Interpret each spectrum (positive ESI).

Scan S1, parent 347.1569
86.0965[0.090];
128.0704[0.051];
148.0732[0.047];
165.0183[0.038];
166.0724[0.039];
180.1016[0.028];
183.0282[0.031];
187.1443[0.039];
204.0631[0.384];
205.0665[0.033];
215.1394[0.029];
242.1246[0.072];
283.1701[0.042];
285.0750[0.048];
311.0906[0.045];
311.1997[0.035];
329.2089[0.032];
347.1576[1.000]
Tentative composition C16H24N2NaO5+. Estimated probability 0.53. Elutes at 2.3 min.

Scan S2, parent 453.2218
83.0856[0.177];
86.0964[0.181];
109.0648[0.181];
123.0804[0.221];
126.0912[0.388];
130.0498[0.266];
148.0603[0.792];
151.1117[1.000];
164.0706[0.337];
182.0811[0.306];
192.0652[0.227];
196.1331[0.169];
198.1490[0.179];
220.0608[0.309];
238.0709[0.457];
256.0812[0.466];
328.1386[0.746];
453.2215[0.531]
Ion C22H33N2O8+, likely [M+H]+ of C22H32N2O8; structure open. Estimated probability 0.77. Elutes at 2.4 min.

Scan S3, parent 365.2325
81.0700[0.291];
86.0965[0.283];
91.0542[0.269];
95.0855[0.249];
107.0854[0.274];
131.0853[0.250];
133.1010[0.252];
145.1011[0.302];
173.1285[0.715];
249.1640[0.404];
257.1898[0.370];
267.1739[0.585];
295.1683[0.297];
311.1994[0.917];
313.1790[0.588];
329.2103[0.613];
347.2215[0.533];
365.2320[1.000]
Precursor loses H2O to 347.2215, 2 H2O to 329.2103. Low-mass fragments fit 145.1011 C11H13+, 107.0854 C8H11+, 91.0542 C7H7+, 86.0965 C5H12N+, 81.0700 C6H9+. Commonly read as 91.0542 (benzyl or tropylium), 86.0965 (leucine or isoleucine immonium), though other structures fit. No formula scored well. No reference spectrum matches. Elutes at 2.4 min.

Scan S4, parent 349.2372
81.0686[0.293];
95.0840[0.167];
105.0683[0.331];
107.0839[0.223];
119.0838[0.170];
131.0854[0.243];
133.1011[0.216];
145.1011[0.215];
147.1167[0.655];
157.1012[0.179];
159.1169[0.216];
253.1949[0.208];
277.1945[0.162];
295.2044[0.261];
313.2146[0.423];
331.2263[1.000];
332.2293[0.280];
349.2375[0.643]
Precursor loses H2O to 331.2263, 3 H2O to 295.2044. Low-mass fragments fit 159.1169 C12H15+, 157.1012 C12H13+, 147.1167 C11H15+, 145.1011 C11H13+, 131.0854 C10H11+. No formula scored well. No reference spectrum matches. Elutes at 2.4 min.

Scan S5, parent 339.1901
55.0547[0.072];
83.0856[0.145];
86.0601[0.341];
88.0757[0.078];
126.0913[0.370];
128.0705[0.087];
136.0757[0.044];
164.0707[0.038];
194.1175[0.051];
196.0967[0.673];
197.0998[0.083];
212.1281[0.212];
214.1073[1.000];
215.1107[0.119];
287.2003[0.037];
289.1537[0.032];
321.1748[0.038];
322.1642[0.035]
Low-mass fragments fit 88.0757 C4H10NO+, 86.0601 C4H8NO+, 83.0856 C6H11+, 55.0547 C4H7+. Tentative formulas, best first: C17H27N2O5+ (score 0.75, explains 83%). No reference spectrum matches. Elutes at 2.5 min.

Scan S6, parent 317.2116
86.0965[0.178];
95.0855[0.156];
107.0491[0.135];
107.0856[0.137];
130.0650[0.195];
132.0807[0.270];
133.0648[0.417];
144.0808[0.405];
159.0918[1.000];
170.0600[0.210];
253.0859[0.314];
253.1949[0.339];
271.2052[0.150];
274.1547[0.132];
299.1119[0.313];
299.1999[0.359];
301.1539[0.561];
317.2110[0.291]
Precursor loses H2O to 299.1999, CH2O2 to 271.2052, CH2O2 + H2O to 253.1949. Low-mass fragments fit 107.0856 C8H11+, 95.0855 C7H11+, 86.0965 C5H12N+. Commonly read as 86.0965 (leucine or isoleucine immonium), though other structures fit. No formula scored well. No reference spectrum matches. Elutes at 2.5 min.

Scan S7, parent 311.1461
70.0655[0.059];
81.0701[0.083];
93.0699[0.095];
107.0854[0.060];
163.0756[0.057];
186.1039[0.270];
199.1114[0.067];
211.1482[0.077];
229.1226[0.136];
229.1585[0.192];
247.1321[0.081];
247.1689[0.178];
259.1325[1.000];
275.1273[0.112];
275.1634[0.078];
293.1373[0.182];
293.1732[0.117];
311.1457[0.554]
Tentative composition C14H24NaO6+. This spectrum alone may not be enough to confirm it. Elutes at 2.5 min.

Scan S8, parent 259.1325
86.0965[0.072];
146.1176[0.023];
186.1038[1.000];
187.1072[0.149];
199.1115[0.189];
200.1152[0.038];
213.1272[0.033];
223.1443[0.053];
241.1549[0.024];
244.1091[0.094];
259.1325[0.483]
Precursor loses C2H4O2 to 199.1115. Ion C16H19O3+, likely [M+H]+ of C16H18O3; structure open. Estimated probability 0.81. Elutes at 2.6 min.

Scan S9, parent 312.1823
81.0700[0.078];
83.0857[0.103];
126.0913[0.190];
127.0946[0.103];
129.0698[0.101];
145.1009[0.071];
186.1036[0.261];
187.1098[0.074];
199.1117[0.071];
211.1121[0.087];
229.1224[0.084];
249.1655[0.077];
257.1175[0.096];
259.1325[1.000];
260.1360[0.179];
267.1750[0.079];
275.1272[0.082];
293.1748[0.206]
Tentative composition C16H26NO5+. This scan alone may not settle the call. Estimated probability 0.55. Elutes at 2.6 min.

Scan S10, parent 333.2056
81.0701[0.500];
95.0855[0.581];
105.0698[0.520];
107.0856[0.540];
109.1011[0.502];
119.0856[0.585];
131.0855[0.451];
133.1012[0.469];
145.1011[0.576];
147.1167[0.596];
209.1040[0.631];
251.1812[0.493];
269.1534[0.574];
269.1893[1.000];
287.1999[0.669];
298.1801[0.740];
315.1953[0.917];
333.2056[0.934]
Precursor loses H2O to 315.1953, CH2O2 to 287.1999, CH2O2 + H2O to 269.1893. Ion C20H29O4+, likely [M+H]+ of C20H28O4; structure open. Estimated probability 0.88. Elutes at 2.6 min.

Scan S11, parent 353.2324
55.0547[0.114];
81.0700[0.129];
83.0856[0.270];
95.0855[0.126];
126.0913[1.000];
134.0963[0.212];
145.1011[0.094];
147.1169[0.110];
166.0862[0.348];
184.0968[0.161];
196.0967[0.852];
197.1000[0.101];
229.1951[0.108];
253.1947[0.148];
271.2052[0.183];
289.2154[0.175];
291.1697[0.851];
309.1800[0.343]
Precursor loses CH2O2 + H2O to 289.2154. Ion formula C20H33O5+; adduct and structure open. This scan alone may not settle the call. Some main peaks are unassigned, so the spectrum may be mixed. Elutes at 2.7 min.

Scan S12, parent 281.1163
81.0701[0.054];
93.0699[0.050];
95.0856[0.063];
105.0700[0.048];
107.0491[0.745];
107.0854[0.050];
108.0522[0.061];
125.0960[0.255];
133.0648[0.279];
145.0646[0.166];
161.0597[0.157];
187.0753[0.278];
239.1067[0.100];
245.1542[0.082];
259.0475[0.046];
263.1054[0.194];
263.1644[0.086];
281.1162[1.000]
Precursor loses H2O to 263.1054, C2H2O to 239.1067. Ion formula C18H17O3+; adduct and structure open. This scan alone may not settle the call. Estimated probability 0.92. Elutes at 2.7 min.

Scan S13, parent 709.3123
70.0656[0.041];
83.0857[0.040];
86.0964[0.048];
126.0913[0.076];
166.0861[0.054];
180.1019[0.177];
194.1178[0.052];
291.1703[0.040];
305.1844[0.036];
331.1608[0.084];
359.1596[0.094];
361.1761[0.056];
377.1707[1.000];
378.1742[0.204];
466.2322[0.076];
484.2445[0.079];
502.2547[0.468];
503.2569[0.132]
Tentative formulas, best first: C29H49N4O16+ (score 0.38, explains 100%). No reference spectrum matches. Elutes at 2.8 min.

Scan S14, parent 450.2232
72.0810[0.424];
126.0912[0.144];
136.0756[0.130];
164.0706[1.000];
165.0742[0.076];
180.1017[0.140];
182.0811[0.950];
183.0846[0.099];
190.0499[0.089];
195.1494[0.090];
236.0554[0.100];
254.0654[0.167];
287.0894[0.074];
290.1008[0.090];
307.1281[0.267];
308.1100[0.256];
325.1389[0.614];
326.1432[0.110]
Ion C22H32N3O7+, likely [M+H]+ of C22H31N3O7; structure open. This scan alone may not settle the call. Estimated probability 0.70. Elutes at 2.8 min.

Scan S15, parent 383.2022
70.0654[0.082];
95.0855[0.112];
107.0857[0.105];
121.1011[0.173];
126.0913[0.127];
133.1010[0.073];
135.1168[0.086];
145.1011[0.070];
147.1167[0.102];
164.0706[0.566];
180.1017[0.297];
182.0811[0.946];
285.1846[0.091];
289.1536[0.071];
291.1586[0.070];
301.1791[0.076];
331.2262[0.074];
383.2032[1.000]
Low-mass fragments fit 147.1167 C11H15+, 135.1168 C10H15+, 107.0857 C8H11+, 95.0855 C7H11+, 70.0654 C4H8N+. No formula scored well. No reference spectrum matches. Elutes at 2.8 min.

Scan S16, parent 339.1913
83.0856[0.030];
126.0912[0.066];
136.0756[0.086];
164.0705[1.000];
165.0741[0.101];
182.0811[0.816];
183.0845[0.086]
Tentative composition C20H28NaO3+. This ion alone may not settle the call. Some main peaks are unassigned, so the spectrum may be mixed. Elutes at 2.8 min.

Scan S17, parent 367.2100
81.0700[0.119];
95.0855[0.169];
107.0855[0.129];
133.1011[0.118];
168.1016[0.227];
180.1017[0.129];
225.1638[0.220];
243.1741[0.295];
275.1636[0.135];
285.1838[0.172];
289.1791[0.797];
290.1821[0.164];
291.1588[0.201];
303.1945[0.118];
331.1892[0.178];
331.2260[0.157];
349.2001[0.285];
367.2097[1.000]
Precursor loses H2O to 349.2001, 2 H2O to 331.1892, CH2O2 + H2O to 303.1945. Ion C20H31O6+, likely [M+H]+ of C20H30O6; structure open. This scan alone may not settle the call. Estimated probability 0.77. Elutes at 2.8 min.

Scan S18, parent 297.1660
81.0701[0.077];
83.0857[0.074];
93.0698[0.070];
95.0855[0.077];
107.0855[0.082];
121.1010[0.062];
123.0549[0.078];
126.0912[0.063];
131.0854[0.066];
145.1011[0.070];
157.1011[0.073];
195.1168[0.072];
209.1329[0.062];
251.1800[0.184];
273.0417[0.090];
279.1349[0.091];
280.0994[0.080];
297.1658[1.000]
Tentative composition C14H26NaO5+. This ion alone may not settle the call. Estimated probability 0.57. Elutes at 2.9 min.

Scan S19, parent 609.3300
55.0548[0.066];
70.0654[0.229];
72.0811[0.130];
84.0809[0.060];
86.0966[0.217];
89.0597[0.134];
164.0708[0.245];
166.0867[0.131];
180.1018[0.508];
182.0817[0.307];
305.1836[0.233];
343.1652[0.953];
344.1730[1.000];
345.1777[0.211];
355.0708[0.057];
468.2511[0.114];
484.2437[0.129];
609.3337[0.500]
Tentative composition C33H45N4O7+. This scan alone may not settle the call. Estimated probability 0.76. Elutes at 2.9 min.

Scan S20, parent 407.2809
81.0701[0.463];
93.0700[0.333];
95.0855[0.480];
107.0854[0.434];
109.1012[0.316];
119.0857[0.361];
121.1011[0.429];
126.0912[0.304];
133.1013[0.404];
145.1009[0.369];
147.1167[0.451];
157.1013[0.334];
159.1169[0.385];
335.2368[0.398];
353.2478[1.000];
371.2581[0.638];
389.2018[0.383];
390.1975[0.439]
Precursor loses 3 H2O to 353.2478. Low-mass fragments fit 159.1169 C12H15+, 147.1167 C11H15+, 107.0854 C8H11+, 95.0855 C7H11+, 81.0701 C6H9+. No formula scored well. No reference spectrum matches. Elutes at 2.9 min.

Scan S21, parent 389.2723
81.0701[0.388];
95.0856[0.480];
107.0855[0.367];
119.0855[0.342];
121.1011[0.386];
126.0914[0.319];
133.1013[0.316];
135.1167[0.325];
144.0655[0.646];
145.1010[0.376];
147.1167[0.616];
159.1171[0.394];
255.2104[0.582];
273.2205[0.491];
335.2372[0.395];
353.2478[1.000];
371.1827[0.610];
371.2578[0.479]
Low-mass fragments fit 159.1171 C12H15+, 147.1167 C11H15+, 144.0655 C6H10NO3+, 95.0856 C7H11+, 81.0701 C6H9+. No formula scored well. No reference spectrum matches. Elutes at 3.0 min.

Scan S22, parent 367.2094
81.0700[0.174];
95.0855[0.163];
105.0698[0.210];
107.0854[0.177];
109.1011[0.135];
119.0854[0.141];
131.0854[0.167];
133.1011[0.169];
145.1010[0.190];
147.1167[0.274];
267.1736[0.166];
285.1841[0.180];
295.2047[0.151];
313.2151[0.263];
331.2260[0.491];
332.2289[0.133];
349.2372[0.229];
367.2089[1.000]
Tentative composition C20H31O6+. This scan alone may not settle the call. Estimated probability 0.77. Elutes at 3.0 min.

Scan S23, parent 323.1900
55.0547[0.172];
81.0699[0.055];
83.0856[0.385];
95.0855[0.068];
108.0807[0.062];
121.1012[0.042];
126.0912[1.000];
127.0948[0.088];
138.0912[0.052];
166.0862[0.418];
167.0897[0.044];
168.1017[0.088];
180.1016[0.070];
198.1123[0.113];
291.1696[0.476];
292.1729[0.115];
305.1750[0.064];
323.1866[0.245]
Low-mass fragments fit 108.0807 C7H10N+, 95.0855 C7H11+, 83.0856 C6H11+, 81.0699 C6H9+, 55.0547 C4H7+. No formula scored well. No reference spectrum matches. Elutes at 3.0 min.

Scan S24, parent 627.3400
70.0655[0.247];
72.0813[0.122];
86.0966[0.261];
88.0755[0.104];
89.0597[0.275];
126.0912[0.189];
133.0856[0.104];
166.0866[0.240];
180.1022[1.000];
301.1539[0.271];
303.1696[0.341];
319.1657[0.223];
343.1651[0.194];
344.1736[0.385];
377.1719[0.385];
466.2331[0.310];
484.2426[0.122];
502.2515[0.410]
Ion C33H47N4O8+, likely [M+H]+ of C33H46N4O8; structure open. This scan alone may not settle the call. Estimated probability 0.79. Elutes at 3.0 min.

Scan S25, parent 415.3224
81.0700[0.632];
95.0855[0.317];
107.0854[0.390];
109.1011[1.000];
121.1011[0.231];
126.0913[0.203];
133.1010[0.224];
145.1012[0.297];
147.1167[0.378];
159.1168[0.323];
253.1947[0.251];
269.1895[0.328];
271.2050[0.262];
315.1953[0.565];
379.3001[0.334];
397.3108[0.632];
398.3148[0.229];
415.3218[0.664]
Precursor loses H2O to 397.3108, 2 H2O to 379.3001. Tentative composition C27H43O3+. This scan alone may not settle the call. Estimated probability 0.89. Elutes at 3.1 min.

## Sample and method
Organism or sample type: Rattus norvegicus
Acquired on: Q Exactive
Material: feces
Project: ONR RatStudy
Keywords: Sleep Deprivation
MassIVE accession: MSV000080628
